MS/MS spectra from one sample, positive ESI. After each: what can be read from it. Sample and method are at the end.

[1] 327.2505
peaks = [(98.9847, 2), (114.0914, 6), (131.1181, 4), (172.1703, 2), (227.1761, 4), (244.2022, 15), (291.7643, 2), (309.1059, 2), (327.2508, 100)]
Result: Tentatively 2-[2-(2-undecoxyethoxy)ethoxy]ethanol, CCCCCCCCCCCOCCOCCOCCO or a related isomer (C17H36O4, [M+Na]+). This ion alone may not settle the call. Estimated probability 0.65. Eluted at 0.7 min.

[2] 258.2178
peaks = [(96.0809, 6, "C6H10N+ (C7H18N2O2 lost)"), (114.0914, 30, "C6H12NO+ (C7H16N2O lost)"), (127.0866, 4, "C6H11N2O+ (C7H17NO lost)"), (128.1070, 79, "C7H14NO+ (C6H14N2O lost)"), (145.1335, 36, "C7H17N2O+ (C6H11NO lost)"), (227.1754, 6, "C12H23N2O2+ (CH5N lost)"), (240.2082, 5, "C13H26N3O+ (H2O lost)"), (241.1545, 4), (241.1911, 41, "C13H25N2O2+ (NH3 lost)"), (258.2179, 100, "C13H28N3O2+ (precursor)")]
Result: Tentatively 6-amino-N-[6-(methylamino)-6-oxohexyl]hexanamide, CNC(=O)CCCCCNC(=O)CCCCCN (C13H27N3O2, [M+H]+). Estimated probability 0.56. Eluted at 1.4 min.
Structure candidates for C13H27N3O2 [M+H]+, most likely first: 6-amino-N-[6-(methylamino)-6-oxohexyl]hexanamide, CNC(=O)CCCCCNC(=O)CCCCCN 56%; not listed 44%

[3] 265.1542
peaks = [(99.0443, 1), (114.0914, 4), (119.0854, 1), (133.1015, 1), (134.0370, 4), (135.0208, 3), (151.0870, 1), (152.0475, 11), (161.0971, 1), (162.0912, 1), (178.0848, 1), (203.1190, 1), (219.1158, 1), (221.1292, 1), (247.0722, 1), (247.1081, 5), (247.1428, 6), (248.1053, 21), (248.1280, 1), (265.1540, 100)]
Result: Best ion formula, uncertain: C14H21N2O3+. Eluted at 1.8 min.

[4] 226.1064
peaks = [(91.0541, 2, "C7H7+ (C4H9NO4 lost)"), (93.0698, 3, "C7H9+ (C4H7NO4 lost)"), (98.0600, 10, "C5H8NO+ (C6H8O3 lost)"), (108.0807, 3, "C7H10N+ (C4H6O4 lost)"), (114.0912, 3, "C6H12NO+ (C5H4O3 lost)"), (121.1011, 2, "C9H13+ (C2H3NO4 lost)"), (122.0964, 8, "C8H12N+ (C3H4O4 lost)"), (136.1120, 12, "C9H14N+ (C2H2O4 lost)"), (137.0960, 3, "C9H13O+ (C2H3NO3 lost)"), (164.1069, 6, "C10H14NO+ (CH2O3 lost)"), (182.1175, 47, "C10H16NO2+ (CO2 lost)"), (208.0973, 2, "C11H14NO3+ (H2O lost)"), (226.1070, 100, "C11H16NO4+ (precursor)")]
Result: Best ion formula, uncertain: C11H16NO4+. May be an in-source fragment. Estimated probability 0.59. Eluted at 1.9 min.

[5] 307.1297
peaks = [(87.0444, 2, "C4H7O2+"), (114.0911, 2, "C6H12NO+ (C9H7NO4 lost)"), (121.0650, 1, "C8H9O+ (C7H10N2O4 lost)"), (122.0600, 2, "C7H8NO+ (C8H11NO4 lost)"), (124.0758, 2, "C7H10NO+ (C8H9NO4 lost)"), (140.0706, 1, "C7H10NO2+ (C8H9NO3 lost)"), (145.1005, 1, "C11H13+ (C4H6N2O5 lost)"), (147.0801, 1, "C10H11O+ (C5H8N2O4 lost)"), (161.0960, 2, "C11H13O+ (C4H6N2O4 lost)"), (162.0909, 1, "C10H12NO+ (C5H7NO4 lost)"), (173.0960, 2, "C12H13O+ (C3H6N2O4 lost)"), (174.0915, 2, "C11H12NO+ (C4H7NO4 lost)"), (176.1068, 1, "C11H14NO+ (C4H5NO4 lost)"), (177.1024, 1, "C10H13N2O+ (C5H6O4 lost)"), (186.0756, 1, "C8H12NO4+ (C7H7NO lost)"), (200.1069, 1, "C13H14NO+ (C2H5NO4 lost)"), (201.1389, 2, "C13H17N2+ (C2H2O5 lost)"), (202.0850, 1), (202.1225, 1, "C13H16NO+ (C2H3NO4 lost)"), (218.1173, 3, "C13H16NO2+ (C2H3NO3 lost)"), (219.1136, 5, "C12H15N2O2+ (C3H4O3 lost)"), (243.1133, 3, "C14H15N2O2+ (CH2O2 + H2O lost)"), (244.0967, 2, "C14H14NO3+ (CH5NO2 lost)"), (245.1297, 6, "C14H17N2O2+ (CH2O3 lost)"), (261.1230, 5, "C14H17N2O3+ (CH2O2 lost)"), (262.1081, 2, "C14H16NO4+ (CH3NO lost)"), (263.1400, 4, "C14H19N2O3+ (CO2 lost)"), (271.1082, 2, "C15H15N2O3+ (2 H2O lost)"), (272.0922, 2, "C15H14NO4+ (H2O + NH3 lost)"), (279.1350, 2, "C14H19N2O4+ (CO lost)"), (289.0814, 4), (289.1184, 15, "C15H17N2O4+ (H2O lost)"), (289.1536, 4), (290.1036, 2, "C15H16NO5+ (NH3 lost)"), (290.1421, 1), (307.1298, 100, "C15H19N2O5+ (precursor)")]
Result: Best ion formula, uncertain: C15H19N2O5+. Estimated probability 0.62. Eluted at 2.0 min.

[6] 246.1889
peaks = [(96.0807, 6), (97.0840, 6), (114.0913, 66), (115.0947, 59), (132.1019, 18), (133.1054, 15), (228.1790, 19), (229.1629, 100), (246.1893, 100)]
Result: Mass differences fit NH3 to 229.1629, H2O to 228.1790. Low-mass fragments fit 114.0913 C6H12NO+. No confident formula. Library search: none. Eluted at 2.1 min.

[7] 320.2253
peaks = [(96.0807, 8, "C6H10N+"), (97.0840, 4), (114.0913, 45, "C6H12NO+"), (115.0757, 4, "C6H11O2+"), (115.0947, 27), (116.0785, 2), (188.1280, 4, "C9H18NO3+ (C7H16S lost)"), (189.1312, 4, "C10H21OS+ (C6H13NO2 lost)"), (206.1387, 6), (207.1421, 8, "C10H23O2S+ (C6H11NO lost)"), (210.1679, 3), (227.1754, 4), (228.1788, 16, "C13H26NS+ (C3H8O3 lost)"), (229.1629, 3, "C13H25OS+ (C3H9NO2 lost)"), (285.1886, 3, "C16H29O2S+ (H2O + NH3 lost)"), (302.2162, 13, "C16H32NO2S+ (H2O lost)"), (303.1994, 42, "C16H31O3S+ (NH3 lost)"), (320.2253, 100, "C16H34NO3S+ (precursor)")]
Result: Best ion formula, uncertain: C16H34NO3S+. Estimated probability 0.81. Eluted at 2.2 min.

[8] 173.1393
peaks = [(103.0865, 42, "C4H11N2O+ (C3H6N2 lost)"), (128.0817, 100, "C5H10N3O+ (C2H7N lost)"), (173.1396, 100, "C7H17N4O+ (precursor)")]
Result: Ion C7H17N4O+, likely [M+H]+ of C7H16N4O; structure open. Estimated probability 0.72. Eluted at 2.4 min.

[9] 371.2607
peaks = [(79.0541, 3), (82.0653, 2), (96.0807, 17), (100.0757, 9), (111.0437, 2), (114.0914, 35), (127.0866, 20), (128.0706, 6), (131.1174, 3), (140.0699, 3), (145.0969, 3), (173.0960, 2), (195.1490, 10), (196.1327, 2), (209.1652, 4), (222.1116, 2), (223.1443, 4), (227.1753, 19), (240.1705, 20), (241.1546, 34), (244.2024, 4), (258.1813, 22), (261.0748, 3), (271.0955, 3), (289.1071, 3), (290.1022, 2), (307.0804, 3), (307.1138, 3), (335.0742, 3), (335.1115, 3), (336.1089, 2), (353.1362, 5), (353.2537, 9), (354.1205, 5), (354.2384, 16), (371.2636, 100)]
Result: Low-mass fragments fit 145.0969 C6H13N2O2+, 128.0706 C6H10NO2+, 127.0866 C6H11N2O+, 114.0914 C6H12NO+, 100.0757 C5H10NO+, 96.0807 C6H10N+, 82.0653 C5H8N+, 79.0541 C6H7+. No confident formula. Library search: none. Eluted at 2.4 min.

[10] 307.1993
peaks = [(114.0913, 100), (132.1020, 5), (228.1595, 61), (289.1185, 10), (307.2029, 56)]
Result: Low-mass fragments fit 132.1020 C6H14NO2+, 114.0913 C6H12NO+. No confident formula. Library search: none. Eluted at 2.4 min.

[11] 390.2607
peaks = [(96.0808, 11, "C6H10N+"), (100.0757, 16, "C5H10NO+"), (101.0597, 18, "C5H9O2+"), (114.0914, 100, "C6H12NO+"), (115.0948, 4), (132.1019, 13, "C6H14NO2+"), (195.1490, 5, "C11H19N2O+ (C7H17NO5 lost)"), (196.1331, 5, "C11H18NO2+ (C7H18N2O4 lost)"), (223.1445, 7), (224.1277, 14), (227.1754, 7, "C12H23N2O2+ (C6H13NO4 lost)"), (228.1600, 28, "C12H22NO3+ (C6H14N2O3 lost)"), (235.0960, 4), (241.1537, 8, "C12H21N2O3+ (C6H15NO3 lost)"), (245.1859, 47, "C12H25N2O3+ (C6H11NO3 lost)"), (247.0968, 4), (263.0913, 6), (281.1023, 4), (291.0858, 10), (291.1225, 5), (309.0966, 13), (309.1323, 5), (319.0800, 4), (327.1036, 8), (336.2290, 5, "C18H30N3O3+ (3 H2O lost)"), (337.0918, 13), (337.1274, 5), (337.2118, 4, "C18H29N2O4+ (2 H2O + NH3 lost)"), (355.1005, 18), (355.2213, 6, "C18H31N2O5+ (H2O + NH3 lost)"), (372.1129, 5), (372.1525, 7), (372.2502, 32, "C18H34N3O5+ (H2O lost)"), (373.1125, 6), (390.2627, 37, "C18H36N3O6+ (precursor)")]
Result: Best ion formula, uncertain: C18H36N3O6+. Estimated probability 0.84. Eluted at 2.5 min.

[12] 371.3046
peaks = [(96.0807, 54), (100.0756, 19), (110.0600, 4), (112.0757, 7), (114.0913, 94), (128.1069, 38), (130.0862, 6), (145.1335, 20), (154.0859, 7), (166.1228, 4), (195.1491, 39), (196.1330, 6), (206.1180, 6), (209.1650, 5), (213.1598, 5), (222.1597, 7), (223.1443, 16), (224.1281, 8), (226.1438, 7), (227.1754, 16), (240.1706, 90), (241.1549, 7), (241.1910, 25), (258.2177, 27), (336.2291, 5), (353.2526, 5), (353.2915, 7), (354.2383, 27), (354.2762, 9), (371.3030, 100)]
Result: Low-mass fragments fit 145.1335 C7H17N2O+, 130.0862 C6H12NO2+, 128.1069 C7H14NO+, 114.0913 C6H12NO+, 112.0757 C6H10NO+, 100.0756 C5H10NO+, 96.0807 C6H10N+. No confident formula. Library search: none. Eluted at 2.5 min.

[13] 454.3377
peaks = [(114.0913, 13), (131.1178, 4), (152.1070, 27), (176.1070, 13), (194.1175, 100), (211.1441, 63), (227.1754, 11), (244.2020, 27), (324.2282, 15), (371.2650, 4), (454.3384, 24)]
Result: Low-mass fragments fit 152.1070 C9H14NO+, 114.0913 C6H12NO+. No confident formula. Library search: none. Eluted at 2.5 min.

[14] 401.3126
peaks = [(96.0807, 8, "C6H10N+"), (98.0964, 19, "C6H12N+"), (114.0913, 33, "C6H12NO+"), (126.0913, 23, "C7H12NO+"), (131.1179, 12, "C6H15N2O+"), (143.1178, 18, "C7H15N2O+"), (209.1649, 5, "C12H21N2O+ (C8H20N2O3 lost)"), (227.1754, 23, "C12H23N2O2+ (C8H18N2O2 lost)"), (228.1596, 5, "C12H22NO3+ (C8H19N3O lost)"), (239.1753, 21, "C13H23N2O2+ (C7H18N2O2 lost)"), (244.2020, 15, "C12H26N3O2+ (C8H15NO2 lost)"), (256.2019, 42, "C13H26N3O2+ (C7H15NO2 lost)"), (352.2596, 5, "C19H34N3O3+ (CH7NO lost)"), (369.2859, 100, "C19H37N4O3+ (CH4O lost)"), (401.3161, 8, "C20H41N4O4+ (precursor)")]
Result: Ion C20H41N4O4+, likely [M+H]+ of C20H40N4O4; structure open. Estimated probability 0.87. Eluted at 2.5 min.

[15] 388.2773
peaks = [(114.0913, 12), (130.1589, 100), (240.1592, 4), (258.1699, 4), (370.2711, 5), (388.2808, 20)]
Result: Low-mass fragments fit 130.1589 C8H20N+, 114.0913 C6H12NO+. No confident formula. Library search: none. Eluted at 2.5 min.

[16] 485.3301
peaks = [(96.0806, 7, "C6H10N+"), (111.0439, 3, "C6H7O2+"), (113.1072, 3, "C6H13N2+"), (114.0912, 28, "C6H12NO+"), (126.0912, 1, "C7H12NO+"), (131.1178, 3, "C6H15N2O+"), (146.0810, 4, "C6H12NO3+"), (206.1174, 4, "C12H16NO2+"), (209.1646, 8, "C12H21N2O+"), (224.1279, 3, "C12H18NO3+"), (226.1913, 2, "C12H24N3O+"), (227.1752, 15, "C12H23N2O2+"), (228.1590, 2, "C12H22NO3+"), (241.1541, 2, "C12H21N2O3+"), (242.1384, 12, "C12H20NO4+"), (244.2017, 5, "C12H26N3O2+"), (259.1650, 9, "C12H23N2O4+"), (322.2486, 4, "C18H32N3O2+ (C6H13NO4 lost)"), (337.2110, 1, "C18H29N2O4+ (C6H16N2O2 lost)"), (339.2753, 1, "C18H35N4O2+ (C6H10O4 lost)"), (340.2592, 5, "C18H34N3O3+ (C6H11NO3 lost)"), (354.2383, 3, "C18H32N3O4+ (C6H13NO2 lost)"), (355.2222, 7, "C18H31N2O5+ (C6H14N2O lost)"), (357.2856, 5, "C18H37N4O3+ (C6H8O3 lost)"), (372.2489, 15, "C18H34N3O5+ (C6H11NO lost)"), (467.3223, 7, "C24H43N4O5+ (H2O lost)"), (468.3063, 3, "C24H42N3O6+ (NH3 lost)"), (485.3329, 100, "C24H45N4O6+ (precursor)")]
Result: Ion C24H45N4O6+, likely [M+H]+ of C24H44N4O6; structure open. Estimated probability 0.84. Eluted at 2.6 min.

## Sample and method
Source given for the study: environmental samples
Mass spectrometer: Q Exactive
Preparation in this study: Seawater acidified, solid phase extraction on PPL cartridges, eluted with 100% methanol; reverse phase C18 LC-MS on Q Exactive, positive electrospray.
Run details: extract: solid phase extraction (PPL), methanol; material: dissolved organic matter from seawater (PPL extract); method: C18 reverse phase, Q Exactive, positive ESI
Dataset: Lab ETNP 2017 and 2018
Keywords: DOM, marine metabolomes
